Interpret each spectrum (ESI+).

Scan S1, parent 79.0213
61.0109 : 21 C2H5S+ (loss of H2O)
62.0187 : 5
62.9902 : 2
63.9980 : 65
79.0214 : 100 C2H7OS+ (precursor)
Dimethyl sulfoxide, C[S+](C)[O-]; C2H6OS, [M+H]+. No standard was run. Confidence 0.90. Elutes at 1187 s.
Candidates for C2H6OS [M+H]+, with the chance of each: 90% Dimethyl sulfoxide, C[S+](C)[O-]; 10% none of these

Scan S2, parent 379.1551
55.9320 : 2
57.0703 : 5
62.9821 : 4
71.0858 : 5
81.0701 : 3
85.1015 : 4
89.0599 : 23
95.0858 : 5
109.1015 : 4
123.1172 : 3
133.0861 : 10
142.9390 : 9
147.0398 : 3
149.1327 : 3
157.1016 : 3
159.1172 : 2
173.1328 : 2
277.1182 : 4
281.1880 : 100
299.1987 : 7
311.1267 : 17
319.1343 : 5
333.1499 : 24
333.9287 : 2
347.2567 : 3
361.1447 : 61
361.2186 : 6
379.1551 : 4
Precursor loses H2O to 361.1447, CH2O2 to 333.1499. Fragments with one fitting formula: 133.0861 C6H13O3+, 95.0858 C7H11+, 89.0599 C4H9O2+, 71.0858 C5H11+. Elutes at 1187 s.

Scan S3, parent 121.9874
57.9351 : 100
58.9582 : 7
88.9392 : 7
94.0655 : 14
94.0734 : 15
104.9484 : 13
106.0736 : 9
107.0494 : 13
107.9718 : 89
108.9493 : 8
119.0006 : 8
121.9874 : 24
Likely inorganic or metal-containing ion. A better scan would help confirm this. Confidence 0.78. Elutes at 1188 s.

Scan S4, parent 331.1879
81.0701 : 1 C6H9+
83.0856 : 3 C6H11+
95.0858 : 2 C7H11+
105.0702 : 1 C8H9+
107.0858 : 1 C8H11+
109.1015 : 2 C8H13+
111.0807 : 4 C7H11O+
119.0860 : 1 C9H11+
121.1015 : 2 C9H13+
123.1172 : 2 C9H15+
133.1017 : 1 C10H13+
147.1173 : 1 C11H15+
149.1330 : 1 C11H17+
159.1173 : 1 C12H15+
173.1331 : 2 C13H17+
175.1487 : 1 C13H19+
187.1485 : 1 C14H19+
189.1649 : 1 C14H21+
199.1487 : 1 C15H19+
201.1641 : 1 C15H21+
225.1643 : 1 C17H21+
267.2115 : 1
271.2056 : 1
285.2223 : 2
299.2005 : 2
313.2173 : 3
317.2121 : 2
331.1888 : 100 C18H28NaO4+ (precursor)
Ion formula probably C18H28NaO4+. Another ion of the same compound would help confirm this. Confidence 0.62. Elutes at 1189 s.

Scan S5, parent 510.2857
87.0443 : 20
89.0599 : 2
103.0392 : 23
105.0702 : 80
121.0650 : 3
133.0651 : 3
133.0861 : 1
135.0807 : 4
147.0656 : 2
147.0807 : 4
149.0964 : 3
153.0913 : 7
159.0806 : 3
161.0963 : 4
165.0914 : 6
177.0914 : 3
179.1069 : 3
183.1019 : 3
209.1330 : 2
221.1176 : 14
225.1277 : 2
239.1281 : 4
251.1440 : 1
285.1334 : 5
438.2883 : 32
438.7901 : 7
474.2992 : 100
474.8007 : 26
Fragments with one fitting formula: 105.0702 C8H9+, 103.0392 C4H7O3+, 87.0443 C4H7O2+. Elutes at 1190 s.

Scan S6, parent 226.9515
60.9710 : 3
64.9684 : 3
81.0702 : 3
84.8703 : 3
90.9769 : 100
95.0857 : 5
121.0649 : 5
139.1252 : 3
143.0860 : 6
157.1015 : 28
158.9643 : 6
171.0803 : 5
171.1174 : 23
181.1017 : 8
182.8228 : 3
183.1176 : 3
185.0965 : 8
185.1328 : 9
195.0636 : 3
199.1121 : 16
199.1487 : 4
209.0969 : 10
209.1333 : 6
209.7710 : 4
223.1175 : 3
Probably not a sample metabolite as such: salt cluster ion, C3H3O6Na4+. Confidence 0.95. Elutes at 1191 s.

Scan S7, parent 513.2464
59.0495 : 2 C3H7O+
89.0598 : 1
96.9899 : 4 C2H2NaO3+
111.0419 : 4 C4H8NaO2+
117.0914 : 1 C6H13O2+
125.0209 : 1 C4H6NaO3+
126.0289 : 4
141.0161 : 7 C4H6NaO4+
155.0316 : 1 C5H8NaO4+
156.0395 : 2
169.0472 : 2 C6H10NaO4+
170.0552 : 4
185.0425 : 5 C6H10NaO5+
200.0659 : 2
202.0453 : 2
213.0738 : 3 C8H14NaO5+
229.0685 : 6 C8H14NaO6+
231.0839 : 1 C8H16NaO6+
257.1001 : 1 C10H18NaO6+
271.1155 : 4 C11H20NaO6+
273.1465 : 1 C15H22NaO3+
377.1577 : 2 C18H26NaO7+
455.2409 : 4 C25H36NaO6+ (loss of C2H2O2)
481.2939 : 1
481.3273 : 1
495.3084 : 1
495.3455 : 3
513.2474 : 100 C27H38NaO8+ (precursor)
Ion C27H38NaO8+, likely [M+Na]+ of C27H38O8; structure open. Confidence 0.89. Elutes at 1192 s.

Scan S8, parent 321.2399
55.0547 : 3 C4H7+
57.0702 : 4 C4H9+
67.0545 : 4 C5H7+
69.0701 : 8 C5H9+
71.0857 : 5 C5H11+
81.0701 : 9 C6H9+
83.0858 : 8 C6H11+
95.0858 : 17 C7H11+
97.1015 : 7 C7H13+
107.0859 : 6 C8H11+
109.1014 : 14 C8H13+
111.1173 : 4 C8H15+
119.0857 : 3 C9H11+
121.1015 : 5 C9H13+
123.1172 : 6 C9H15+
133.1016 : 4 C10H13+
135.1170 : 5 C10H15+
137.1330 : 5 C10H17+
149.1328 : 5 C11H17+
159.1169 : 6 C12H15+
163.1483 : 5 C12H19+
173.1327 : 4 C13H17+
175.1483 : 4 C13H19+
275.1804 : 6
289.1783 : 4
303.1953 : 3
303.2312 : 7 C18H32NaO2+ (loss of H2O)
321.2390 : 100 C18H34NaO3+ (precursor)
Ion formula probably C18H34NaO3+. Confidence 0.50. Elutes at 1193 s.

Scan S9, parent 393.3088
57.0702 : 2
71.0857 : 2
81.0700 : 1
85.1012 : 1
89.0601 : 2
93.0701 : 1
95.0856 : 2
119.0856 : 2
121.1014 : 1
123.1169 : 2
126.0529 : 79 C4H9NNaO2+
135.1170 : 2
142.9388 : 6
149.1325 : 1
175.1489 : 1
257.1486 : 2
267.0844 : 2
268.2641 : 24 C17H34NO+
290.2459 : 64 C17H33NNaO+
325.0848 : 3
325.1419 : 3
335.3039 : 100 C19H40N2NaO+ (loss of C2H2O2)
361.0845 : 3
361.2357 : 2
375.1606 : 4
375.1917 : 3
375.2336 : 4
393.3096 : 46 C21H42N2NaO3+ (precursor)
Likely Myristamidopropyl betaine, CCCCCCCCCCCCCC(=O)NCCC[N+](C)(C)CC(=O)[O-] or a close isomer (C21H42N2O3, [M+Na]+). Confidence 0.73. Elutes at 1194 s.
Candidates for C21H42N2O3 [M+Na]+, with the chance of each: 73% Myristamidopropyl betaine, CCCCCCCCCCCCCC(=O)NCCC[N+](C)(C)CC(=O)[O-]; 27% none of these

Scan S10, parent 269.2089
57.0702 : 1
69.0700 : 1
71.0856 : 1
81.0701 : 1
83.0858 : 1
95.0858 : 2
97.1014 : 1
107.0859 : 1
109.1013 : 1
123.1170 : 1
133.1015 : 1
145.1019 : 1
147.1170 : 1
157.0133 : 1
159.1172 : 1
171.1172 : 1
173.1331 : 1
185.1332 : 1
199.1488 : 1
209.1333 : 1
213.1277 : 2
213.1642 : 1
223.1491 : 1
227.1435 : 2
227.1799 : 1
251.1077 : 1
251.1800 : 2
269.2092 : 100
Ion formula C14H30NaO3+; adduct and structure open. Another ion of the same compound would help confirm this. Elutes at 1195 s.

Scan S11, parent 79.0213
61.0109 : 21 C2H5S+ (loss of H2O)
62.0187 : 5
62.9901 : 2
63.9979 : 64
79.0213 : 100 C2H7OS+ (precursor)
Dimethyl sulfoxide, C[S+](C)[O-]; C2H6OS, [M+H]+. No standard was run. Confidence 0.90. Elutes at 1198 s.
Candidates for C2H6OS [M+H]+, with the chance of each: 90% Dimethyl sulfoxide, C[S+](C)[O-]; 10% none of these

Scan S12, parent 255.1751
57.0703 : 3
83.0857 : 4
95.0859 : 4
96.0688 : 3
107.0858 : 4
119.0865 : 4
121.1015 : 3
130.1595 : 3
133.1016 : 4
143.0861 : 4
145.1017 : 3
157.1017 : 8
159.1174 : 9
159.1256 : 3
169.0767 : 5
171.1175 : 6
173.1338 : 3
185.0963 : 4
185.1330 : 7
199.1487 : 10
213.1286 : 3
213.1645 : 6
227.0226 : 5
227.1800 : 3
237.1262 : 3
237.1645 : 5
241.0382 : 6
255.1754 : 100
Ion formula C13H28NaOS+; adduct and structure open. Another ion of the same compound would help confirm this. Elutes at 1199 s.

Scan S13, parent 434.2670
57.0702 : 29 C4H9+
89.0599 : 94
133.0863 : 41
155.0262 : 34 C8H8ClO+
177.1127 : 5
183.0575 : 7 C10H12ClO+
199.0528 : 16 C10H12ClO2+
217.0630 : 4 C10H14ClO3+
243.0788 : 6
261.0899 : 3
267.1513 : 100
305.1151 : 13 C14H22ClO5+
311.1774 : 16
355.2036 : 2
402.1401 : 4
Ion C22H41ClNO5+, likely [M+NH4]+ of C22H37ClO5; structure open. Confidence 0.97. Elutes at 1201 s.
Candidates for C22H37ClO5 [M+NH4]+, with the chance of each: 22% CC(C)(C)CC(C)(C)c1ccc(OCCOCCOCCOCCO)c(Cl)c1 (in silico); 78% none of these

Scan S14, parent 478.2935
57.0702 : 19 C4H9+
77.0308 : 1
82.9643 : 1
87.0444 : 1
89.0599 : 66
133.0862 : 44
155.0262 : 11 C8H8ClO+
177.1125 : 5
181.0421 : 1
183.0575 : 7 C10H12ClO+
199.0525 : 7 C10H12ClO2+
210.8991 : 2
228.9558 : 1
243.0785 : 2
261.0896 : 2
267.1513 : 100
275.9966 : 1
311.1775 : 16
349.1404 : 1
355.2037 : 2
371.3865 : 1
461.2662 : 1
463.4755 : 1
478.2909 : 10 C24H45ClNO6+ (precursor)
Ion C24H45ClNO6+, likely [M+NH4]+ of C24H41ClO6; structure open. Confidence 0.71. Elutes at 1201 s.
Candidates for C24H41ClO6 [M+NH4]+, with the chance of each: 20% CC(C)(C)CC(C)(C)c1ccc(OCCOCCOCCOCCOCCO)c(Cl)c1 (in silico); 80% none of these

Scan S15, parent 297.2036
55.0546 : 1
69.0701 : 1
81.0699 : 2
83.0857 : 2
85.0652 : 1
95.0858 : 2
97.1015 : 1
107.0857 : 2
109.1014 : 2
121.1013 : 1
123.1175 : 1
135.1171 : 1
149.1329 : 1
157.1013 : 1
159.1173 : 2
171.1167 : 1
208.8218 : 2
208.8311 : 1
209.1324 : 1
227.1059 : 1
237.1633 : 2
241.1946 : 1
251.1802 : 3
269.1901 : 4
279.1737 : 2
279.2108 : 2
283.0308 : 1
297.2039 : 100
Fragments with one fitting formula: 97.1015 C7H13+, 95.0858 C7H11+, 85.0652 C5H9O+, 83.0857 C6H11+, 81.0699 C6H9+, 69.0701 C5H9+, 55.0546 C4H7+. Elutes at 1202 s.

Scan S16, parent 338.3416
55.0547 : 17 C4H7+
57.0701 : 68 C4H9+
69.0700 : 78 C5H9+
71.0856 : 50 C5H11+
81.0700 : 54 C6H9+
83.0856 : 100 C6H11+
85.1013 : 34 C6H13+
95.0857 : 63 C7H11+
97.0649 : 27 C6H9O+
97.1013 : 100 C7H13+
100.0759 : 34 C5H10NO+
107.0860 : 19 C8H11+
109.1013 : 46 C8H13+
111.0807 : 26 C7H11O+
111.1169 : 60 C8H15+
114.0916 : 40 C6H12NO+
121.1013 : 42 C9H13+
123.1169 : 27 C9H15+
125.0962 : 26 C8H13O+
128.1072 : 28 C7H14NO+
135.1170 : 49 C10H15+
139.1125 : 21 C9H15O+
149.1327 : 39 C11H17+
156.1389 : 17 C9H18NO+
163.1484 : 26 C12H19+
303.3051 : 38 C22H39+ (loss of H2O + NH3)
321.3153 : 33 C22H41O+ (loss of NH3)
338.3416 : 74 C22H44NO+ (precursor)
Ion C22H44NO+, likely [M+H]+ of C22H43NO; structure open. Confidence 0.95. Elutes at 1202 s.

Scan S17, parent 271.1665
57.0702 : 6 C4H9+
69.0701 : 6 C5H9+
81.0700 : 6 C6H9+
83.0857 : 6 C6H11+
95.0858 : 10 C7H11+
97.1015 : 6 C7H13+
107.0858 : 7 C8H11+
109.1014 : 9 C8H13+
119.0861 : 5 C9H11+
133.1013 : 7 C10H13+
135.0031 : 6
135.1169 : 6 C10H15+
147.0809 : 5 C10H11O+
147.1172 : 7 C11H15+
161.1330 : 8 C12H17+
171.1174 : 6 C13H15+
175.1120 : 14 C12H15O+ (loss of C4H9NaO)
187.1115 : 6 C13H15O+ (loss of C3H9NaO)
187.1484 : 6 C14H19+ (loss of C2H5NaO2)
189.1277 : 16 C13H17O+ (loss of C3H7NaO)
197.1329 : 6 C15H17+ (loss of CH7NaO2)
201.0919 : 6
201.1276 : 13 C14H17O+ (loss of C2H7NaO)
215.1438 : 6 C15H19O+ (loss of CH5NaO)
229.1588 : 12 C16H21O+ (loss of H3NaO)
243.1747 : 8
253.1954 : 16
271.1686 : 100 C16H24NaO2+ (precursor)
Ion formula probably C16H24NaO2+. Another ion of the same compound would help confirm this. Confidence 0.87. Elutes at 1203 s.

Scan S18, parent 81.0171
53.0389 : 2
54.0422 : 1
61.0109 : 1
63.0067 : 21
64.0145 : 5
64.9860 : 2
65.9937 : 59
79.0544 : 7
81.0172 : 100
Precursor loses H2O to 63.0067. Elutes at 1204 s.

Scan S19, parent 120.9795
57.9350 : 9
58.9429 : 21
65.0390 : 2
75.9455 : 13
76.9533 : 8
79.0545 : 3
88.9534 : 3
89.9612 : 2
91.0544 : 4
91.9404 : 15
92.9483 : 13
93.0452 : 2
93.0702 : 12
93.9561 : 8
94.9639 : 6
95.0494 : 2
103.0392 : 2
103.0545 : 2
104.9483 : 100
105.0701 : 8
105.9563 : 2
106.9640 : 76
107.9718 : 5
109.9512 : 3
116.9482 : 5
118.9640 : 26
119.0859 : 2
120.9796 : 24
Likely inorganic or metal-containing ion. Confidence 0.80. Elutes at 1205 s.

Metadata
Mass spectrometer: Q Exactive HF
Extract: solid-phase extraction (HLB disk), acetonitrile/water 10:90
Material: river surface water
Method: LC-HRMS Q Exactive HF, positive mode
Setting: river, Luxembourg monitoring
Study: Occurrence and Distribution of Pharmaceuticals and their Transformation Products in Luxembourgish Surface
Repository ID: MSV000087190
